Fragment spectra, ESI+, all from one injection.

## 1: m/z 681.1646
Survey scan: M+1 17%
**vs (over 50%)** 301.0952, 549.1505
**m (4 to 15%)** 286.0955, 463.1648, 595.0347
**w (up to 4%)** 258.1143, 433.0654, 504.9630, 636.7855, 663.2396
Tentative formulas, best first: C24H34N4O17P+ 0.09. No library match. tR 3650 s. Energy setting: 35.

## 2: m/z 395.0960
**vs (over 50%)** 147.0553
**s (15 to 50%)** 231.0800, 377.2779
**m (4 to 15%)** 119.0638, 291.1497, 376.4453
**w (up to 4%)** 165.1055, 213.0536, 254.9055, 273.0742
Tentative formulas, best first: C22H20ClN2OS+ 0.11. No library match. tR 3658 s. Energy setting: 35.

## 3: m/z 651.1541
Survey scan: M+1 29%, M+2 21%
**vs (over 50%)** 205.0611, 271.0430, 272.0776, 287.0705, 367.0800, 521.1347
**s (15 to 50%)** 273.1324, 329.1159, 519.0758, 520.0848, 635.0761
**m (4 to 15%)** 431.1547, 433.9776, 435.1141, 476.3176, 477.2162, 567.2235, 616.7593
Tentative formulas, best first: C23H32N4O16P+ 0.16. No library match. tR 3666 s. Energy setting: 35.

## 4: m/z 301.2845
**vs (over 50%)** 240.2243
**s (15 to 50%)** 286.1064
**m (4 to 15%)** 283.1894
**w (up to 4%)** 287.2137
Ion formula probably C17H37N2O2+. This scan alone may not settle the call. Some main peaks are unassigned, so the spectrum may be mixed. tR 3679 s. Energy setting: 35.

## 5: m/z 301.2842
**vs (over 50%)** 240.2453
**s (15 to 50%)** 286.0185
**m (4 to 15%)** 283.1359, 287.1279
Ion formula probably C17H37N2O2+. This scan alone may not settle the call. Confidence 0.83. tR 3682 s. Energy setting: 35.
Candidates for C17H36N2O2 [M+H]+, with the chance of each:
lauramidopropyl dimethylamine oxide, CCCCCCCCCCCC(=O)NCCC[N+](C)(C)[O-] 0.25
not listed 0.75

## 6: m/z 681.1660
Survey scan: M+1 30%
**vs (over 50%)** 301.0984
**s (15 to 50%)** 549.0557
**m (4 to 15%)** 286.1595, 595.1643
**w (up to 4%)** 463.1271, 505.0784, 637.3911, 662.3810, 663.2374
Tentative formulas, best first: C22H39N2O18P2+ 0.40. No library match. tR 3689 s. Energy setting: 35.

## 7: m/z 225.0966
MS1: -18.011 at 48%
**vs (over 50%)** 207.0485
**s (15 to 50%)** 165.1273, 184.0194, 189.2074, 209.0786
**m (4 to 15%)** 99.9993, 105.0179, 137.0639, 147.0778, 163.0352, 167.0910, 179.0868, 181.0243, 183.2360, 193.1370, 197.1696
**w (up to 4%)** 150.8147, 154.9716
No formula scored well. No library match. tR 3691 s. Energy setting: 35.

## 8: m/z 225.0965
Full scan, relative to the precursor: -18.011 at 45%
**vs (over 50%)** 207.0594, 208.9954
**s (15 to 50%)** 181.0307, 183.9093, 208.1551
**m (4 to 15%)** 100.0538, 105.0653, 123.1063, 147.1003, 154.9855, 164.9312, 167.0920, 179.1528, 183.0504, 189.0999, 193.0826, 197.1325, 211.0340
Neutral losses: C3H6 to 183.0504. No formula scored well. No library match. tR 3692 s. Energy setting: 35.

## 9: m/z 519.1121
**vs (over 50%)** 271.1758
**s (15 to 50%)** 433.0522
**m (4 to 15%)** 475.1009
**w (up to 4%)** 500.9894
Ion formula probably C24H23O13+. This scan alone may not settle the call. Some main peaks are unassigned, so the spectrum may be mixed. The spectrum may be mixed. tR 3701 s. Energy setting: 35.

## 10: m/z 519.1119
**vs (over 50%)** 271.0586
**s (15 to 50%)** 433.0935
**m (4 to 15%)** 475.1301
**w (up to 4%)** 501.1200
Ion formula probably C24H23O13+. This scan alone may not settle the call. The spectrum may be mixed. tR 3703 s. Energy setting: 35.

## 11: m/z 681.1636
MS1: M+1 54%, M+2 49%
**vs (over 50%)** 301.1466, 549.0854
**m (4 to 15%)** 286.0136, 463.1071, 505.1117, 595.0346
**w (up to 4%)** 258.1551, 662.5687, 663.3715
Tentative formulas, best first: C37H30ClN2O9+ 0.14. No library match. tR 3728 s. Energy setting: 35.

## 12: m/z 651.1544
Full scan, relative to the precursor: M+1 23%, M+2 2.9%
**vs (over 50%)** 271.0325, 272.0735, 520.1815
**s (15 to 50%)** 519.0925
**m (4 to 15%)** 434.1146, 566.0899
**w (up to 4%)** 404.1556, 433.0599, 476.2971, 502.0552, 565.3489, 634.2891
The ion is C29H31O17+. This scan alone may not settle the call. Some main peaks are unassigned, so the spectrum may be mixed. tR 3739 s. Energy setting: 35.

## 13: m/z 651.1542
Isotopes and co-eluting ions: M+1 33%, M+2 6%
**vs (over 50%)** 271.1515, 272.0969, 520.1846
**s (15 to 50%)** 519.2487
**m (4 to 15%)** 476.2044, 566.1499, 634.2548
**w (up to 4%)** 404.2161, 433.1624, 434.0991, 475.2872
The ion is C29H31O17+. This scan alone may not settle the call. Some main peaks are unassigned, so the spectrum may be mixed. tR 3741 s. Energy setting: 35.

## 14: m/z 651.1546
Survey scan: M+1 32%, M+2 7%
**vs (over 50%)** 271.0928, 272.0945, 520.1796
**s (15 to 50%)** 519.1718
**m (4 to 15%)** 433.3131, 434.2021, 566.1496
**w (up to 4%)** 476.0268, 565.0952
The ion is C29H31O17+. This scan alone may not settle the call. Some main peaks are unassigned, so the spectrum may be mixed. tR 3743 s. Energy setting: 35.

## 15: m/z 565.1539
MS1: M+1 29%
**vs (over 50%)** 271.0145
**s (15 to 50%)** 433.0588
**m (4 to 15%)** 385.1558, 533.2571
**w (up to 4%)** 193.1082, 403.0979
Tentative formulas, best first: C20H30N4O13P+ 0.14. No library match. tR 3755 s. Energy setting: 35.

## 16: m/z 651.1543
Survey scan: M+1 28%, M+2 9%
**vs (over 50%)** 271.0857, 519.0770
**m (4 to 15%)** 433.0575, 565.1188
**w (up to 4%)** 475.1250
Tentative formulas, best first: C23H32N4O16P+ 0.10. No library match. tR 3765 s. Energy setting: 35.

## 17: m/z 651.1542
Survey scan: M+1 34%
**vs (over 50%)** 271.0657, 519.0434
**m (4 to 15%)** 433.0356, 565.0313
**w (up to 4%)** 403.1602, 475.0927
Tentative formulas, best first: C23H32N4O16P+ 0.14. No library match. tR 3768 s. Energy setting: 35.

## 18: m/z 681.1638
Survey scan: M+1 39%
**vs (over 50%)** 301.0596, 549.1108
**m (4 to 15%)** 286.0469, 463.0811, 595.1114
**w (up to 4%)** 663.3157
Tentative formulas, best first: C41H27F2N2O4S+ 0.30. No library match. tR 3768 s. Energy setting: 35.

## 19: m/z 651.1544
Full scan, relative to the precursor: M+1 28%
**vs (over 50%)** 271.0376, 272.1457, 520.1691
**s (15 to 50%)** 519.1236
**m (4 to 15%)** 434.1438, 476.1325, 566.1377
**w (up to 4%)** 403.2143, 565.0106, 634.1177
Tentative formulas, best first: C23H32N4O16P+ 0.16. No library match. tR 3777 s. Energy setting: 35.

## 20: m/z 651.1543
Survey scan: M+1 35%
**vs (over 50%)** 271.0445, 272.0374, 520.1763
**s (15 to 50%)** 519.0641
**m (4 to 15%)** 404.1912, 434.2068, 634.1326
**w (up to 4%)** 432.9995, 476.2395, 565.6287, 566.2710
Tentative formulas, best first: C23H32N4O16P+ 0.16. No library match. tR 3779 s. Energy setting: 35.

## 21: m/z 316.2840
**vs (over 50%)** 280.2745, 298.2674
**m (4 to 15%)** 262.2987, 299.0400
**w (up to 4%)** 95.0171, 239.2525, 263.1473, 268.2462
Ion formula probably C18H38NO3+. This scan alone may not settle the call. Some main peaks are unassigned, so the spectrum may be mixed. tR 3809 s. Energy setting: 35.

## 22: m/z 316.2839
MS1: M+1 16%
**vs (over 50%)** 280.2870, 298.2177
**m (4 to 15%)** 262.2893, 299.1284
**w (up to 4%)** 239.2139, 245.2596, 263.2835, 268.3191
Ion formula probably C18H38NO3+. This scan alone may not settle the call. Some main peaks are unassigned, so the spectrum may be mixed. tR 3810 s. Energy setting: 35.

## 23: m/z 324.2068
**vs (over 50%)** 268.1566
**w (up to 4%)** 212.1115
Ion formula probably C20H26N3O+. Confidence 0.65. tR 3811 s. Energy setting: 35.
Peaks:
268.1566 C17H20N2O+•

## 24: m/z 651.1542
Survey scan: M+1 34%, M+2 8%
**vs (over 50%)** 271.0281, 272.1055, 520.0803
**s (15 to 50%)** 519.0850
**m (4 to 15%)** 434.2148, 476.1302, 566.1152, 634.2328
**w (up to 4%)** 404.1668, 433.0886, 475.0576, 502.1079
Tentative formulas, best first: C23H32N4O16P+ 0.09. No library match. tR 3815 s. Energy setting: 35.

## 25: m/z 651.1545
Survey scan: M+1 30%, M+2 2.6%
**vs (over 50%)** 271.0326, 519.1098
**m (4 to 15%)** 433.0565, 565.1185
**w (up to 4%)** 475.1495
Tentative formulas, best first: C23H32N4O16P+ 0.18. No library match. tR 3840 s. Energy setting: 35.

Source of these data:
Listed for the study as a whole: Petroselinum crispum, blank sample
Mass spectrometer: LTQ-FT (Thermo Fisher Scientific)
This injection: treatment: greenhouse grown; organism: Petroselinum crispum; tissue: shoot; cultivar: Paramount
Study: LC-MS analysis of parsley
